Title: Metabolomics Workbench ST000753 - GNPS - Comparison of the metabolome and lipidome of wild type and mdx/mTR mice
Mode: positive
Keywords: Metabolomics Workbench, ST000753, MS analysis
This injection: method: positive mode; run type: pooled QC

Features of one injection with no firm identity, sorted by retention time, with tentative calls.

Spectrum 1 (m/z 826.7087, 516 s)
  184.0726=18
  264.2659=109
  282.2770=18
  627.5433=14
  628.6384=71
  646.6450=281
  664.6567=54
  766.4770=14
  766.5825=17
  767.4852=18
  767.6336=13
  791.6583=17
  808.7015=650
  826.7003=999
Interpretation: Neutral losses: H2O to 808.7015, C6H12O6 to 646.6450.

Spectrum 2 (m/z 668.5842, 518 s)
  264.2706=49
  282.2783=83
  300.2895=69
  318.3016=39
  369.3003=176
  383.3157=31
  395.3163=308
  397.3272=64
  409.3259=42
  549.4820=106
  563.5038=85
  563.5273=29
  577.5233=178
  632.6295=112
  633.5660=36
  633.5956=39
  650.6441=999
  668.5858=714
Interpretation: Composition C40H78NO6+; not identified further.

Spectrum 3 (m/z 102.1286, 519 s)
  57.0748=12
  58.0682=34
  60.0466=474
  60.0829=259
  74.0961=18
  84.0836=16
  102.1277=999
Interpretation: Best ion formula, uncertain: C6H16N+.

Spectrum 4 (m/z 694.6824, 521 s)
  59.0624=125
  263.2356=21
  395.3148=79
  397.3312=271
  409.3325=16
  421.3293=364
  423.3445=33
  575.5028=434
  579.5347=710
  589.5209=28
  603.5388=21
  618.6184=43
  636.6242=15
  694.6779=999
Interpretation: Reads as inorganic or metal-containing ion. A better scan would help confirm this. Confidence 0.78.

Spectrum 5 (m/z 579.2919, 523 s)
  301.1409=999 "C16H22NaO4+"
  579.2930=195 "precursor"
Interpretation: Composition C32H44NaO8+; not identified further. A better scan would help confirm this. Confidence 0.97.

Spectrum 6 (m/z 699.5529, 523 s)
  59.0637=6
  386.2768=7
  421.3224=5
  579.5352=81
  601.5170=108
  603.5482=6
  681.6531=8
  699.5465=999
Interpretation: Candidate ion formulas, none certain: C39H75N2O8+ (76% of fragment height).

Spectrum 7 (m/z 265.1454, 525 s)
  121.0286=52 "C7H5O2+ (C8H16O2 lost)"
  149.0226=999 "C8H5O3+ (C7H16O lost)"
  191.0686=30
  205.0842=107
  223.0964=24
  265.1459=145 "precursor"
Interpretation: [M+H]+ of C15H20O4; a weak lead is CCCCOC(=O)c1ccccc1C(=O)OCCC or something close to it. Likely class: Benzene and substituted derivatives. Confidence 0.51.
Chance of each structure for C15H20O4 [M+H]+: CCCCOC(=O)c1ccccc1C(=O)OCCC, p=0.35; something else, p=0.65

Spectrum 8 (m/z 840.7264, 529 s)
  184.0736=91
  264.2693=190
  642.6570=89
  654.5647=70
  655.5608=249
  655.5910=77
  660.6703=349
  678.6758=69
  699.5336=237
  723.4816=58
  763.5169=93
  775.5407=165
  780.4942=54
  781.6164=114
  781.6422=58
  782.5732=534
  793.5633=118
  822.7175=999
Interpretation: Likely the lipid HexCer 44:1;O2 (C50H97NO8, [M+H]+).

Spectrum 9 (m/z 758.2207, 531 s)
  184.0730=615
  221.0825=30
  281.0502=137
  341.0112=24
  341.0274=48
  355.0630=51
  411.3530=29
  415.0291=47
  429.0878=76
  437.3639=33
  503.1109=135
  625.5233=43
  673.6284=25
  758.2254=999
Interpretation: Reads as siloxane background ion. Confidence 0.95.

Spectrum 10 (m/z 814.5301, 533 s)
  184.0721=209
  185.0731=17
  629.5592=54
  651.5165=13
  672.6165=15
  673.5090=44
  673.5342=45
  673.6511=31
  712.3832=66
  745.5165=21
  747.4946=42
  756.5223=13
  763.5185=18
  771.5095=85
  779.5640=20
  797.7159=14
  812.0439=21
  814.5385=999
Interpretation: Best ion formula, uncertain: C45H78NNaO8P+. A better scan would help confirm this. Confidence 0.55.

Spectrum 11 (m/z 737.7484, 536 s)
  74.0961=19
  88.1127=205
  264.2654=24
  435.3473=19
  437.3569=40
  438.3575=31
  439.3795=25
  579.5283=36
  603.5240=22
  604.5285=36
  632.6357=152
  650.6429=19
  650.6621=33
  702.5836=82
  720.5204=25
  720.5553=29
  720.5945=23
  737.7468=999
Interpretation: Fragments with one fitting formula: 88.1127 C5H14N+, 74.0961 C4H12N+.

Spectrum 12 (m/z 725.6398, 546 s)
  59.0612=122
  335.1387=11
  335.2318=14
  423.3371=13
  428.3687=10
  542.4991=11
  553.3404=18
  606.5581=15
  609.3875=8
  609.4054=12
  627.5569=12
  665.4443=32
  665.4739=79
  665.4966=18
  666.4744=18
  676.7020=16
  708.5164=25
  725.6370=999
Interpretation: Composition C43H85N2O6+; not identified further. Another ion of the same compound would help confirm this.

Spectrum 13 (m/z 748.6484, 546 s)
  184.0731=32 "C9H12O4+•"
  364.2593=34 "C22H36O4+•"
  385.2743=79 "C25H37O3+"
  421.3263=43
  449.3630=57 "C28H49O4+"
  451.3816=122
  477.3920=59 "C30H53O4+"
  493.4245=27 "C31H57O4+"
  547.4655=26
  573.5010=22
  575.4893=19 "C36H65NO4+•"
  575.5179=46
  601.5178=52 "C39H69O4+ (C7H17NO2 lost)"
  607.5131=37 "C37H69NO5+•"
  629.5407=73 "C40H71NO4+•"
  680.6216=30 "C42H82NO5+ (C4H4O lost)"
  731.6168=35 "C46H83O6+ (NH3 lost)"
  748.6405=999 "precursor"
Interpretation: Best ion formula, uncertain: C46H86NO6+. A better scan would help confirm this. Confidence 0.67.

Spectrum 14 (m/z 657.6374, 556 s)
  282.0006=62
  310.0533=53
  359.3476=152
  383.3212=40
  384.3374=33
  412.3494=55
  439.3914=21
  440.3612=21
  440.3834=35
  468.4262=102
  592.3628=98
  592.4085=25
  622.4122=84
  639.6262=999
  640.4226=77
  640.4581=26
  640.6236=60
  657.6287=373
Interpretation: Candidate ion formulas, none certain: C41H85O5+ (20% of fragment height). Neutral losses: H2O to 639.6262.

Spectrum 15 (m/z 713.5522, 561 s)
  163.1488=6 "C12H19+"
  197.0806=131 "C10H13O4+"
  203.1797=5 "C15H23+"
  237.1103=11
  263.1278=5 "C15H19O4+"
  439.3773=14 "C27H51O4+"
  440.3830=20
  467.4100=25 "C29H55O4+"
  468.4135=44
  495.4366=13
  496.4426=39
  524.4691=6
  577.4258=7 "C38H57O4+ (C10H16 lost)"
  631.4693=10 "C42H63O4+ (C6H10 lost)"
  681.5272=11 "C47H69O3+ (CH4O lost)"
  695.5302=10
  695.6479=6
  713.5494=999 "precursor"
Interpretation: Best ion formula, uncertain: C48H73O4+. Likely class: Prenol lipids. Confidence 0.59.

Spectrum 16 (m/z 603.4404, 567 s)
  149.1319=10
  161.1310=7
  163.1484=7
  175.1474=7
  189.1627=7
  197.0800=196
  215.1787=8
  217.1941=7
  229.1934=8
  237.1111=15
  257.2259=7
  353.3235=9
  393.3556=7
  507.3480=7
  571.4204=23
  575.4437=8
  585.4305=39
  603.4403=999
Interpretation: Candidate ion formulas, none certain: C37H63O4S+ (85% of fragment height). Neutral losses: H2O to 585.4305. Fragments with one fitting formula: 149.1319 C11H17+.

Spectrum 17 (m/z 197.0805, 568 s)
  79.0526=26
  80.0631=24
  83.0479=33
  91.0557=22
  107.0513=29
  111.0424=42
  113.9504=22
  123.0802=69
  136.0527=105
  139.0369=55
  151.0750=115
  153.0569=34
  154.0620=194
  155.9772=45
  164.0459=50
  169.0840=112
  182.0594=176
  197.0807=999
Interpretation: Composition C10H13O4+; not identified further. A better scan would help confirm this.

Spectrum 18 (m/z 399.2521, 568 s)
  107.0839=27
  149.1317=25 "C11H17+"
  181.0875=30
  189.1666=34
  195.1028=25
  197.0816=284 "C10H13O4+"
  205.0816=31
  215.1806=40 "C16H23+ (C9H12O4 lost)"
  223.1041=28
  237.1093=34
  239.1087=25
  263.1292=42 "C15H19O4+ (C10H16 lost)"
  275.1289=34 "C16H19O4+ (C9H16 lost)"
  338.9559=25
  353.2435=60
  367.2265=65 "C24H31O3+ (CH4O lost)"
  381.2438=156 "C25H33O3+ (H2O lost)"
  399.2545=999 "precursor"
Interpretation: Best ion formula, uncertain: C25H35O4+. A better scan would help confirm this. Confidence 0.90.
Chance of each structure for C25H34O4 [M+H]+: COC1=C(OC)C(=O)C(CCCCCCCCCCc2ccccc2)=C(C)C1=O, p=0.20; COC1=C(OC)C(O)C(CC=C(C)CCC=C(C)Cc2ccccc2)C(C)C1=O, p=0.13; something else, p=0.67

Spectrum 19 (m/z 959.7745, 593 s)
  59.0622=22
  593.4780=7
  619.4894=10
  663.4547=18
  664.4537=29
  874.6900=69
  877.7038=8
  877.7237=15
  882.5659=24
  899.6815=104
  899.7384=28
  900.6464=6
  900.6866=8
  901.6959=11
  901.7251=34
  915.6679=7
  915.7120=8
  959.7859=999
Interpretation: Best ion formula, uncertain: C61H103N2O6+. Another ion of the same compound would help confirm this.

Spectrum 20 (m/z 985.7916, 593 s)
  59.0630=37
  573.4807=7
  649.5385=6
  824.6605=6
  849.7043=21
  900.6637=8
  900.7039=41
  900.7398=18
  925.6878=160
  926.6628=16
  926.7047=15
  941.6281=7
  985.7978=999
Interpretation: Best ion formula, uncertain: C63H105N2O6+. Another ion of the same compound would help confirm this.

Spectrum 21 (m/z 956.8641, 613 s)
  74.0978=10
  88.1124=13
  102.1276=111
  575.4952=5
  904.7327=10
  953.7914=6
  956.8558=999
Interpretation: Fragments with one fitting formula: 102.1276 C6H16N+, 88.1124 C5H14N+.

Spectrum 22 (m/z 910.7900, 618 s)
  293.2227=6
  311.2346=13
  313.2705=7
  563.5023=34 "C36H67O4+"
  565.5146=152
  577.5170=26 "C37H69O4+"
  589.5218=30
  591.5353=26 "C38H71O4+"
  606.8477=9
  610.8758=6
  611.5058=23 "C40H67O4+"
  613.5160=10 "C40H69O4+"
  623.5004=49 "C41H67O4+"
  637.5172=56 "C42H69O4+"
  651.5307=7 "C43H71O4+"
  828.7115=125 "C52H94NO6+ (C6H10 lost)"
  893.7542=53 "C58H101O6+ (NH3 lost)"
  910.7841=999 "precursor"
Interpretation: Composition C58H104NO6+; not identified further. Likely class: Glycerolipids. Confidence 1.00.

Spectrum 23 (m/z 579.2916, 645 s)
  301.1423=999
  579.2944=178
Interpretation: Best ion formula, uncertain: C32H44NaO8+. A better scan would help confirm this. Confidence 0.79.

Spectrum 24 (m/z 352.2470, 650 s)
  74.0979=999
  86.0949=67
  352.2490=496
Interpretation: Composition C20H34NO4+; not identified further. A better scan would help confirm this.

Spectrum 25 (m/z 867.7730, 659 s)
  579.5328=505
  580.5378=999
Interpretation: Best ion formula, uncertain: C55H104NaO5+. Another ion of the same compound would help confirm this.
